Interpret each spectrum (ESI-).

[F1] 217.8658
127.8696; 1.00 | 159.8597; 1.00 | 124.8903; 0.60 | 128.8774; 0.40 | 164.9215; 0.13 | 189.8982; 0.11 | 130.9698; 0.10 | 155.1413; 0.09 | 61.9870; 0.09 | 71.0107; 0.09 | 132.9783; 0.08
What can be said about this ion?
Reads as inorganic or metal-containing ion. Observed at 102 s. Collision energy 30.

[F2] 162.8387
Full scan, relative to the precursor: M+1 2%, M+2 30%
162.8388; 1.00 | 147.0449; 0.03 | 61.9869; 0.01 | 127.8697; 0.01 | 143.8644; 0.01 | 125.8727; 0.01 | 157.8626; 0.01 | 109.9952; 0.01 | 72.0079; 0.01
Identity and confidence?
Reads as inorganic or metal-containing ion. Observed at 102 s. Collision energy 30.

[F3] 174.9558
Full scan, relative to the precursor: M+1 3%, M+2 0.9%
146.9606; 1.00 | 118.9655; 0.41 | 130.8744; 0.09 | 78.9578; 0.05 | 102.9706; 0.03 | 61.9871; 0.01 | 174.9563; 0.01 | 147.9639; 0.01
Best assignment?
Reads as calcium adduct ion (CaC3H3O6-). Observed at 102 s. Collision energy 30.

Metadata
Species: Homo sapiens
Acquired on: Thermo Q Exactive Orbitrap
Sample metadata: material: cultured cells; time: 24 h; treatment: normoxia (control); method: negative mode, reversed phase; strain: T24 bladder cancer cell line; chromatography: Reversed phase; Acquity UPLC HSS T3 (150 x 2.1mm,1.8um)
Study: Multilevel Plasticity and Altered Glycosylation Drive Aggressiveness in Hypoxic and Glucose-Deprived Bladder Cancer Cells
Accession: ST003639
